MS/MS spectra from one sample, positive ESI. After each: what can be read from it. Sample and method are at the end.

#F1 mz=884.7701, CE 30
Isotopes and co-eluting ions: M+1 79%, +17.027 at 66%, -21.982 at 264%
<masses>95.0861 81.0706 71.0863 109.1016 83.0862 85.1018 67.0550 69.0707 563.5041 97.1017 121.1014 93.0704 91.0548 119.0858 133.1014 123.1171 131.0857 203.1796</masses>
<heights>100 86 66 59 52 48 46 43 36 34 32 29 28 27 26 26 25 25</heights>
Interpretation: Ion C56H102NO6+, likely [M+NH4]+ of C56H98O6; structure open. Likely class: Glycerolipids. (p = 0.99). Retention 27.9 min.
Peak formulas, by exact mass: m/z 67.0550 C5H7+; m/z 69.0707 C5H9+; m/z 71.0863 C5H11+; m/z 81.0706 C6H9+; m/z 83.0862 C6H11+; m/z 85.1018 C6H13+; m/z 91.0548 C7H7+; m/z 93.0704 C7H9+; m/z 95.0861 C7H11+; m/z 97.1017 C7H13+; m/z 109.1016 C8H13+; m/z 119.0858 C9H11+; m/z 121.1014 C9H13+; m/z 123.1171 C9H15+; m/z 131.0857 C10H11+; m/z 133.1014 C10H13+; m/z 203.1796 C15H23+; m/z 563.5041 C36H67O4+

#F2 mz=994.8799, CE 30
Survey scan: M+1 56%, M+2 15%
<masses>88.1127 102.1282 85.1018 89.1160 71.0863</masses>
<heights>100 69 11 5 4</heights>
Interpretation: Best ion formula, uncertain: C64H116NO6+. A better scan would help confirm this. (p = 0.73). Retention 27.8 min.
Peak formulas, by exact mass: m/z 85.1018 C6H13+

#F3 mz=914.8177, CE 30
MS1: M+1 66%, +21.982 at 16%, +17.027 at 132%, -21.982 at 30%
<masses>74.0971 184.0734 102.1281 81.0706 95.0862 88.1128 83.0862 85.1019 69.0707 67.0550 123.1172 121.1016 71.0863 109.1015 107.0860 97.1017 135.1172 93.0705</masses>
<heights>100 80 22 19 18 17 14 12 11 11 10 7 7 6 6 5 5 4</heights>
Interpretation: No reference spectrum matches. No confident formula. Small ions: 135.1172 C10H15+, 123.1172 C9H15+, 121.1016 C9H13+, 109.1015 C8H13+, 107.0860 C8H11+, 102.1281 C6H16N+, 97.1017 C7H13+, 95.0862 C7H11+, 88.1128 C5H14N+, 85.1019 C6H13+, 83.0862 C6H11+, 81.0706 C6H9+, 74.0971 C4H12N+, 71.0863 C5H11+, 69.0707 C5H9+, 67.0550 C5H7+. Retention 27.9 min.

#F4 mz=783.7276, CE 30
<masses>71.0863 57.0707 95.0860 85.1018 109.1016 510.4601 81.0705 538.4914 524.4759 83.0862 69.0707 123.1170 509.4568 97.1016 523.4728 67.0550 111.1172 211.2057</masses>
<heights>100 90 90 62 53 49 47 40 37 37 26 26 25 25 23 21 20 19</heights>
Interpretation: Best ion formula, uncertain: C48H96NO6+. Retention 28.0 min.

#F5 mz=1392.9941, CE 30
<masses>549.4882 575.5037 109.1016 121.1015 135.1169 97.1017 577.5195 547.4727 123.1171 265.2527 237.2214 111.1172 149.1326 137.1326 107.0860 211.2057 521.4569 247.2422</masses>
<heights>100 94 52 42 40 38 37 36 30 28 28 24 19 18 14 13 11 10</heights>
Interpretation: The ion is C75H144NO17P2+. (p = 0.93). Retention 27.7 min.
Peak formulas, by exact mass: m/z 97.1017 C7H13+; m/z 107.0860 C8H11+; m/z 109.1016 C8H13+; m/z 111.1172 C8H15+; m/z 121.1015 C9H13+; m/z 123.1171 C9H15+; m/z 135.1169 C10H15+; m/z 137.1326 C10H17+; m/z 149.1326 C11H17+; m/z 211.2057 C14H27O+; m/z 237.2214 C16H29O+; m/z 247.2422 C18H31+; m/z 265.2527 C18H33O+

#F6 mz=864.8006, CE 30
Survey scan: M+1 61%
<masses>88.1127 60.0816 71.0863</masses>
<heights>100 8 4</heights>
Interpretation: Best ion formula, uncertain: C54H106NO6+. (p = 0.79). Retention 27.8 min.
Peak formulas, by exact mass: m/z 71.0863 C5H11+

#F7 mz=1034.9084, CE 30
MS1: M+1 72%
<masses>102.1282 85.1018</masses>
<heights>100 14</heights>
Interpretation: Best ion formula, uncertain: C67H120NO6+. (p = 0.80). Retention 27.9 min.
Peak formulas, by exact mass: m/z 85.1018 C6H13+

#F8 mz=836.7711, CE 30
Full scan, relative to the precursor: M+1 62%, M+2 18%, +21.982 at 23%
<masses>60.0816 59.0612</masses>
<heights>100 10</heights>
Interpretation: Best ion formula, uncertain: C52H102NO6+. (p = 0.80). Retention 27.7 min.
Peak formulas, by exact mass: m/z 60.0816 C3H10N+

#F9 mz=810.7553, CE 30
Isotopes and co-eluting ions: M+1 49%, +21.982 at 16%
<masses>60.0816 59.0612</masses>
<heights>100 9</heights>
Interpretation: Best ion formula, uncertain: C50H100NO6+. (p = 0.87). Retention 27.8 min.
Peak formulas, by exact mass: m/z 60.0816 C3H10N+

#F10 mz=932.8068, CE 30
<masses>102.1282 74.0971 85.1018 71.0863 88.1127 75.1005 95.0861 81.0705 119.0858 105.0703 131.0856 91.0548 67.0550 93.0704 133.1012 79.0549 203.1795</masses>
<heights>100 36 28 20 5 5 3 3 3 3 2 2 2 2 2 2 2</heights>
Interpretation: Best ion formula, uncertain: C61H106NO5+. A better scan would help confirm this. (p = 0.69) The spectrum may be mixed. Retention 28.0 min.
Peak formulas, by exact mass: m/z 71.0863 C5H11+; m/z 85.1018 C6H13+

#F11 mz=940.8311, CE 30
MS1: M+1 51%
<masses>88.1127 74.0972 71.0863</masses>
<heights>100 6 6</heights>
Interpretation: Best ion formula, uncertain: C60H110NO6+. (p = 0.80). Retention 27.6 min.
Peak formulas, by exact mass: m/z 71.0863 C5H11+

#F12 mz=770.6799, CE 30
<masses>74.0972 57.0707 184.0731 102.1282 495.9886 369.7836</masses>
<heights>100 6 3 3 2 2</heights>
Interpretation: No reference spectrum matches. No confident formula. Small ions: 74.0972 C4H12N+, 57.0707 C4H9+. Retention 28.1 min.

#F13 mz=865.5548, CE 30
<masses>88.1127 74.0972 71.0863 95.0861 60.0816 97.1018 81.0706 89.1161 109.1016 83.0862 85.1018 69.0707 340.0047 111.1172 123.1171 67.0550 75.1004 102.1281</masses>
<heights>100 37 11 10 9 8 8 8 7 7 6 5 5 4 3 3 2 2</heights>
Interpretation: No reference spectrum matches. No confident formula. Small ions: 109.1016 C8H13+, 97.1018 C7H13+, 95.0861 C7H11+, 88.1127 C5H14N+, 85.1018 C6H13+, 83.0862 C6H11+, 81.0706 C6H9+, 74.0972 C4H12N+, 71.0863 C5H11+, 69.0707 C5H9+, 60.0816 C3H10N+. The spectrum may be mixed. Retention 27.9 min.

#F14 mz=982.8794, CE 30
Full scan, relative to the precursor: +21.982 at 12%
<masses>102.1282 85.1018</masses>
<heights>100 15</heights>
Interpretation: The ion is C63H116NO6+. Likely class: Glycerolipids. A better scan would help confirm this. (p = 0.91). Retention 27.8 min.
Peak formulas, by exact mass: m/z 85.1018 C6H13+

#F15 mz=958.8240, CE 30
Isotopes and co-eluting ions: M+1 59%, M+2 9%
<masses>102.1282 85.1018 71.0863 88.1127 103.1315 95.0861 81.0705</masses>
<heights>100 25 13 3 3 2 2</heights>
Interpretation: Best ion formula, uncertain: C63H108NO5+. This ion alone may not settle the call. (p = 0.89). Retention 28.0 min.
Peak formulas, by exact mass: m/z 71.0863 C5H11+; m/z 85.1018 C6H13+; m/z 102.1282 C6H16N+

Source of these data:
Source: Homo sapiens
MS platform: Thermo Q Exactive Orbitrap
Study design: Untargeted lipidomics of MiaPaCa-2 pancreatic cancer cells compared between control and cystine limitation stress adapted (CLSA) cells. The study asks how chronic cystine limitation reprograms lipid metabolism.
Preparation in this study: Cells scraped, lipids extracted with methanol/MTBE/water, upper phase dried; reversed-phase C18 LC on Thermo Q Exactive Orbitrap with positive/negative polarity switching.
Material: pancreatic cancer cells
Strain: MiaPaCa-2
Extract: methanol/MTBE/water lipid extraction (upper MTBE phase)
This injection: chromatography: Reversed phase; Cadenza CD-C18 HPLC column (3.0 μm) 2.0 mm i.d. x 150 mm length (Imtakt, CD025)
Dataset: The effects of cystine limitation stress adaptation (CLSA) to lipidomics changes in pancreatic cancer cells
